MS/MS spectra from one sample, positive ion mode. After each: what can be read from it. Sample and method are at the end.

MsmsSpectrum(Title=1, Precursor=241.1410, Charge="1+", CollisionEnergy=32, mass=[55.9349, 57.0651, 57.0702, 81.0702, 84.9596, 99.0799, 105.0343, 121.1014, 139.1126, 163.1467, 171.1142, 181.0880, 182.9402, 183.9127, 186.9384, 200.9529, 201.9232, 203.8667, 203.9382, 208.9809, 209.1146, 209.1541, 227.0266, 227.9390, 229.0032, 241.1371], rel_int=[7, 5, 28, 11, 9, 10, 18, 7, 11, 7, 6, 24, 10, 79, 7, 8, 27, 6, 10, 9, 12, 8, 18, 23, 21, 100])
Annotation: Mass differences fit CH4O to 209.1146. Low-mass fragments fit 57.0702 C4H9+. It comes off at 11.8 min.

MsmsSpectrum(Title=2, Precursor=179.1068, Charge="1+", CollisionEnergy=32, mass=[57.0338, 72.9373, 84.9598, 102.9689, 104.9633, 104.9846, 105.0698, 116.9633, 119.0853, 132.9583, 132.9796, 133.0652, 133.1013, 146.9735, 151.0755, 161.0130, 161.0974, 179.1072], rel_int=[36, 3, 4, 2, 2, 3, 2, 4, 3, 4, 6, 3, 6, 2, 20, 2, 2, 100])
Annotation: Ion C11H15O2+, likely [M+H]+ of C11H14O2; structure open. A better scan would help confirm this. (p = 0.86). It comes off at 11.8 min.
Ranked candidates for C11H14O2 [M+H]+: 16% 1-(4-ethoxyphenyl)propan-1-one, CCOc1ccc(C(=O)CC)cc1; 84% other
Fragment ions: 57.0338: C3H5O+ loss of C8H10O; 105.0698: C8H9+ loss of C3H6O2; 119.0853: C9H11+ loss of C2H4O2; 133.0652: C9H9O+ loss of C2H6O; 133.1013: C10H13+ loss of CH2O2; 151.0755: C9H11O2+ loss of C2H4; 179.1072: C11H15O2+ precursor

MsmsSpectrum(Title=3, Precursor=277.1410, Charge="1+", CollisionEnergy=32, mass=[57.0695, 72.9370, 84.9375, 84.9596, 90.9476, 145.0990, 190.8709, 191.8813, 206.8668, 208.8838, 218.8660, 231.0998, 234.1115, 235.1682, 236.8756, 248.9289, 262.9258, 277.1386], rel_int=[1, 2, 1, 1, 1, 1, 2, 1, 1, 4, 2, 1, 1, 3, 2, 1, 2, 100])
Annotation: Reads as inorganic or metal-containing ion. (p = 0.80). It comes off at 11.8 min.

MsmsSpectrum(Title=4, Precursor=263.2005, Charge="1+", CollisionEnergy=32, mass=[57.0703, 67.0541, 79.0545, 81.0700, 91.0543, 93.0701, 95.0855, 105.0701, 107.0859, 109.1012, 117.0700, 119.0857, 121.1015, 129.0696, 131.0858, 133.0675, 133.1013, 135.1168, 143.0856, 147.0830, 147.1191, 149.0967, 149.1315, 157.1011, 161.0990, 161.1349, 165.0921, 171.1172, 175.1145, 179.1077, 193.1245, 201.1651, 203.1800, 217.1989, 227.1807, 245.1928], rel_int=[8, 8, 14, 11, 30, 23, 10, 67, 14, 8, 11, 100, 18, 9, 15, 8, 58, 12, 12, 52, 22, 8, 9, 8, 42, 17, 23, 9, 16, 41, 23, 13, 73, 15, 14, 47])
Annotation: Candidate ion formulas, none certain: C17H27O2+ (53% of fragment height). Assuming C17H27O2+: main product ions: 203.1800 C15H23+, 179.1077 C11H15O2+, 165.0921 C10H13O2+, 149.0967 C10H13O+, 143.0856 C11H11+, 135.1168 C10H15+, 133.1013 C10H13+, 131.0858 C10H11+, 129.0696 C10H9+, 121.1015 C9H13+, 119.0857 C9H11+, 117.0700 C9H9+, 109.1012 C8H13+, 107.0859 C8H11+, 105.0701 C8H9+, 95.0855 C7H11+, 93.0701 C7H9+, 91.0543 C7H7+, 81.0700 C6H9+, 79.0545 C6H7+, 67.0541 C5H7+, 57.0703 C4H9+. Mass differences fit 2 H2O to 227.1807, C2H4O2 to 203.1800. It comes off at 11.8 min.

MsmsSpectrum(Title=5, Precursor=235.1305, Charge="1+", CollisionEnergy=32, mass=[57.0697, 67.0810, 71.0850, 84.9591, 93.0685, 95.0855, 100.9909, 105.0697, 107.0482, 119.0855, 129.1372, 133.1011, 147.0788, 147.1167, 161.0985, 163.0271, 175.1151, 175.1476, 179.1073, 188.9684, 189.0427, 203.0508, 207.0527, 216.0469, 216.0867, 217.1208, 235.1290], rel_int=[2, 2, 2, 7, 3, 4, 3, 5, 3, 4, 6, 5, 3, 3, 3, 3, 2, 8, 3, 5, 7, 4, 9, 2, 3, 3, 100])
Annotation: Mass differences fit H2O to 217.1208. Low-mass fragments fit 95.0855 C7H11+, 71.0850 C5H11+, 57.0697 C4H9+. It comes off at 11.8 min.

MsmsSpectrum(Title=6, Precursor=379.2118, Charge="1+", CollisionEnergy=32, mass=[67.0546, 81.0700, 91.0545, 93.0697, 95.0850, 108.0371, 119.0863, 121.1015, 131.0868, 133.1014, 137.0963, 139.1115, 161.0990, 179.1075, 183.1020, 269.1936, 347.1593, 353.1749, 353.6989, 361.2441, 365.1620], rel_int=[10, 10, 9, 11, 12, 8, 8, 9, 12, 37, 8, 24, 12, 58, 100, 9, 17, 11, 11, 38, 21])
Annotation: Tentative composition C21H31O6+. (p = 0.81). It comes off at 11.8 min.
Ranked candidates for C21H30O6 [M+H]+: 16% CCC(C)(C)C(=O)OC12CC3CC(C1)CC(C(=O)OC1CCOC1=O)(C3)C2; 84% other
Fragment ions: 67.0546: C5H7+; 81.0700: C6H9+; 91.0545: C7H7+; 93.0697: C7H9+; 95.0850: C7H11+; 119.0863: C9H11+; 121.1015: C9H13+; 133.1014: C10H13+; 137.0963: C9H13O+; 139.1115: C9H15O+; 179.1075: C11H15O2+; 183.1020: C10H15O3+ loss of C11H16O3

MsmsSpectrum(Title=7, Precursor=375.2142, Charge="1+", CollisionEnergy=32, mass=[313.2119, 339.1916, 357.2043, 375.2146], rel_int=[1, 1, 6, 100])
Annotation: Tentatively PGI2, CCCCCC(O)C=CC1C(O)CC2OC(=CCCCC(=O)O)CC21 or a related isomer (C20H32O5, [M+Na]+). (p = 0.52). It comes off at 11.8 min.
Ranked candidates for C20H32O5 [M+Na]+: 48% PGI2, CCCCCC(O)C=CC1C(O)CC2OC(=CCCCC(=O)O)CC21; 11% Prostaglandin E2, CCCCCC(O)C=CC1C(O)CC(=O)C1CC=CCCCC(=O)O; 6% PGD2 (LMFA03010004), CCCCCC(O)C=CC1C(=O)CC(O)C1CC=CCCCC(=O)O; 35% other
Fragment ions: 357.2043: C20H30NaO4+ loss of H2O; 375.2146: C20H32NaO5+ precursor

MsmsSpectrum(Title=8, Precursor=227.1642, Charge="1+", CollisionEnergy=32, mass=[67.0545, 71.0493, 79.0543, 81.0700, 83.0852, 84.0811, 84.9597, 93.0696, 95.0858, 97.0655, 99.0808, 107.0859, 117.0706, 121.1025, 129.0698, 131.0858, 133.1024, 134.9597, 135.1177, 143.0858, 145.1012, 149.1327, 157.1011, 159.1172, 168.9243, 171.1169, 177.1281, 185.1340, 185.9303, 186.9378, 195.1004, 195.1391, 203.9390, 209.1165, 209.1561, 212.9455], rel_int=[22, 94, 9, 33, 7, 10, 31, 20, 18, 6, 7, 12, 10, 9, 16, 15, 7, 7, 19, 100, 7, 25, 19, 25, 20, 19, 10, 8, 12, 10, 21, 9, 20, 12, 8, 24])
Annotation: Low-mass fragments fit 149.1327 C11H17+, 107.0859 C8H11+, 99.0808 C6H11O+, 95.0858 C7H11+, 93.0696 C7H9+, 83.0852 C6H11+, 81.0700 C6H9+, 79.0543 C6H7+, 71.0493 C4H7O+, 67.0545 C5H7+. The spectrum may be mixed. It comes off at 11.8 min.

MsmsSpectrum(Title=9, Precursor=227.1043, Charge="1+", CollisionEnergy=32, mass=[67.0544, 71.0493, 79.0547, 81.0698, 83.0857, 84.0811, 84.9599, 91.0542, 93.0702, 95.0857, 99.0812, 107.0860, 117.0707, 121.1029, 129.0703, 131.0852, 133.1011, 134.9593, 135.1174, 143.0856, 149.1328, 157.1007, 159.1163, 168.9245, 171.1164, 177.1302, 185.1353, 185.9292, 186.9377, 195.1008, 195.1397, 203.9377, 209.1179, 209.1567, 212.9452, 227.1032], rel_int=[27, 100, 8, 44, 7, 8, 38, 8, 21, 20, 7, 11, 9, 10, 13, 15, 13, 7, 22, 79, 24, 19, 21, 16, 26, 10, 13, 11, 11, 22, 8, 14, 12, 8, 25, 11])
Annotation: Candidate ion formulas, none certain: C13H16NaO2+ (55% of fragment height). Low-mass fragments fit 143.0856 C11H11+, 135.1174 C10H15+, 133.1011 C10H13+, 131.0852 C10H11+, 129.0703 C10H9+, 107.0860 C8H11+, 95.0857 C7H11+, 93.0702 C7H9+, 91.0542 C7H7+, 84.0811 C5H10N+, 83.0857 C6H11+, 81.0698 C6H9+, 79.0547 C6H7+, 71.0493 C4H7O+, 67.0544 C5H7+. The spectrum may be mixed. It comes off at 11.8 min.

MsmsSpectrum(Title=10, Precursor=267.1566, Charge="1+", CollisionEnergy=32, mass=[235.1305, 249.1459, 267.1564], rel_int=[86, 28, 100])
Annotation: Ion C13H24NaO4+, likely [M+Na]+ of C13H24O4; structure open. A better scan would help confirm this. (p = 0.79). It comes off at 11.8 min.
Ranked candidates for C13H24O4 [M+Na]+: 12% Brassylic acid, O=C(O)CCCCCCCCCCCC(=O)O; 88% other
Fragment ions: 235.1305: C12H20NaO3+ loss of CH4O; 249.1459: C13H22NaO3+ loss of H2O; 267.1564: C13H24NaO4+ precursor

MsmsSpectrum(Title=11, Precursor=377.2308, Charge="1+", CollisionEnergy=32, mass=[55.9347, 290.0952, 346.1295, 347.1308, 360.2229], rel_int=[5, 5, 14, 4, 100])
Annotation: Ion formula C20H34NaO5+; adduct and structure open. A better scan would help confirm this. Some main peaks are unassigned, so the spectrum may be mixed. It comes off at 11.8 min.

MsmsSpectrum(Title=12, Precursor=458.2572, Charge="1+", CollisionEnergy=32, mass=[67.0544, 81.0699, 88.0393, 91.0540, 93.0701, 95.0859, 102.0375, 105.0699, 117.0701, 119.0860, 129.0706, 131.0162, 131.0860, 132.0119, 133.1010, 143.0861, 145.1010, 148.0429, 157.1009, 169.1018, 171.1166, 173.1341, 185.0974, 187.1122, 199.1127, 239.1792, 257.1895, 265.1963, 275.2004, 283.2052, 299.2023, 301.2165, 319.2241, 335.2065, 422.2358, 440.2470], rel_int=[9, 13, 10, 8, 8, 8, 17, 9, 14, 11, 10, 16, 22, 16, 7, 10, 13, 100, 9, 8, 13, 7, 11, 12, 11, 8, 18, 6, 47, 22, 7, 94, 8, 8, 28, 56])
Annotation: Ion C23H40NO6S+, likely [M+H]+ of C23H39NO6S; structure open. (p = 0.86). It comes off at 11.8 min.
Ranked candidates for C23H39NO6S [M+H]+: 10% eLTB3, CCCCCC=CCC(O)CC=CC=CC(SCC(N)C(=O)O)C(O)CCCC(=O)O; 90% other
Fragment ions: 67.0544: C5H7+; 81.0699: C6H9+; 88.0393: C3H6NO2+; 91.0540: C7H7+; 93.0701: C7H9+; 95.0859: C7H11+; 102.0375: C4H8NS+; 105.0699: C8H9+; 117.0701: C9H9+; 119.0860: C9H11+; 129.0706: C10H9+; 131.0162: C5H7O2S+; 131.0860: C10H11+; 132.0119: C4H6NO2S+; 133.1010: C10H13+; 143.0861: C11H11+; 145.1010: C11H13+; 148.0429: C5H10NO2S+; 157.1009: C12H13+; 169.1018: C13H13+; 171.1166: C13H15+; 187.1122: C13H15O+; 199.1127: C14H15O+; 239.1792: C18H23+; 257.1895: C18H25O+; 265.1963: C20H25+ loss of C3H15NO6S; 275.2004: C18H27O2+ loss of C5H13NO4S; 283.2052: C20H27O+ loss of C3H13NO5S; 301.2165: C20H29O2+ loss of C3H11NO4S; 422.2358: C23H36NO4S+ loss of 2 H2O; 440.2470: C23H38NO5S+ loss of H2O

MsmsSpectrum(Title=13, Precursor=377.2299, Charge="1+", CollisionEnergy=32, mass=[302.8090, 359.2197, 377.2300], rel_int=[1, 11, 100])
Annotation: Ion formula C20H34NaO5+; adduct and structure open. A better scan would help confirm this. (p = 0.92). It comes off at 11.8 min.
Ranked candidates for C20H34O5 [M+Na]+: 28% alprostadil, CCCCCC(O)C=CC1C(O)CC(=O)C1CCCCCCC(=O)O; 72% other
Fragment ions: 359.2197: C20H32NaO4+ loss of H2O; 377.2300: C20H34NaO5+ precursor

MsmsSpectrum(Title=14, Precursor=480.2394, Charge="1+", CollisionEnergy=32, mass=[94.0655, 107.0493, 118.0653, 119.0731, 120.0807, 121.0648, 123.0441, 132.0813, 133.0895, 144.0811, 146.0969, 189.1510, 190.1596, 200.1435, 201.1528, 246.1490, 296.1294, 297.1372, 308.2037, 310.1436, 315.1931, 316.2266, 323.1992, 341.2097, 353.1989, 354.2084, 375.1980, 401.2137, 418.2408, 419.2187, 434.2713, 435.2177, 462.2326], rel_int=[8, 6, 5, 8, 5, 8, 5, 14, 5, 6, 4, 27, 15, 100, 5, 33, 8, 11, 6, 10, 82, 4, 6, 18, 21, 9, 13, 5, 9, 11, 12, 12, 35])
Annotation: Ion C23H39NNaO6S+, likely [M+Na]+ of C23H39NO6S; structure open. A better scan would help confirm this. (p = 0.92) The spectrum may be mixed. It comes off at 11.8 min.
Fragment ions: 94.0655: C6H8N+; 107.0493: C7H7O+; 118.0653: C8H8N+; 120.0807: C8H10N+; 121.0648: C8H9O+; 123.0441: C7H7O2+; 132.0813: C9H10N+; 144.0811: C10H10N+; 146.0969: C10H12N+; 189.1510: C13H19N+•; 190.1596: C13H20N+; 200.1435: C14H18N+; 246.1490: C15H20NO2+; 296.1294: C13H23NNaO3S+ loss of C10H16O3; 297.1372: C12H25O6S+ loss of C11H14NNa; 308.2037: C18H30NOS+ loss of C5H9NaO5; 315.1931: C18H28NaO3+ loss of C5H11NO3S; 316.2266: C20H30NO2+ loss of C3H9NaO4S; 341.2097: C20H30NaO3+ loss of C3H9NO3S; 353.1989: C16H33O6S+ loss of C7H6NNa; 354.2084: C17H33NNaO3S+ loss of C6H6O3; 401.2137: C22H34NaO3S+ loss of CH5NO3; 435.2177: C22H36NaO5S+ loss of CH3NO

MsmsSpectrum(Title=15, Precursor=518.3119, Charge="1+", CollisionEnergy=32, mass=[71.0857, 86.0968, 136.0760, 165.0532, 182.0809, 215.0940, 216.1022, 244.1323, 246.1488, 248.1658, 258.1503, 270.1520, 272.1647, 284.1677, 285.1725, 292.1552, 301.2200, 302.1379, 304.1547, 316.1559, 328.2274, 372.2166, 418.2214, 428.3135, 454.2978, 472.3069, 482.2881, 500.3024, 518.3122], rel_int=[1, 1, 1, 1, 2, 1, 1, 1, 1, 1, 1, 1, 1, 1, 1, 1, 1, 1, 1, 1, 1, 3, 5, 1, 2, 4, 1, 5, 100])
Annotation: Tentative composition C29H44NO7+. (p = 0.81). It comes off at 11.9 min.
Fragment ions: 71.0857: C5H11+; 86.0968: C5H12N+; 136.0760: C8H10NO+; 182.0809: C9H12NO3+; 215.0940: C13H13NO2+•; 216.1022: C13H14NO2+; 246.1488: C15H20NO2+; 248.1658: C15H22NO2+; 272.1647: C17H22NO2+; 285.1725: C18H23NO2+•; 292.1552: C16H22NO4+; 304.1547: C17H22NO4+; 328.2274: C21H30NO2+ loss of C8H14O5; 372.2166: C22H30NO4+ loss of C7H14O3; 418.2214: C23H32NO6+ loss of C6H12O; 472.3069: C28H42NO5+ loss of CH2O2; 500.3024: C29H42NO6+ loss of H2O; 518.3122: C29H44NO7+ precursor

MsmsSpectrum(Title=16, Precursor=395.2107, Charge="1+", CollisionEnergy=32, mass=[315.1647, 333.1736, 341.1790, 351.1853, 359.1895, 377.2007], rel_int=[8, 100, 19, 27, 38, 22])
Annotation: Mass differences fit H2O to 377.2007, 2 H2O to 359.1895, 3 H2O to 341.1790. It comes off at 11.9 min.

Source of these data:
Organism or sample type: Homo sapiens
Instrument: Thermo Q Exactive HF-X Orbitrap
Study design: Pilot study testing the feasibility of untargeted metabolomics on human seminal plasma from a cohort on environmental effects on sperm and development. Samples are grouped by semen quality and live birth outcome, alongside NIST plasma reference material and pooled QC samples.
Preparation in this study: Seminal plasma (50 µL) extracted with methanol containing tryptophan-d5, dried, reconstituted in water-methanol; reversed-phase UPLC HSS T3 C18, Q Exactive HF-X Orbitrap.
Clinical group: low semen quality
Birth outcome: Live birth
Material: seminal plasma
Dataset: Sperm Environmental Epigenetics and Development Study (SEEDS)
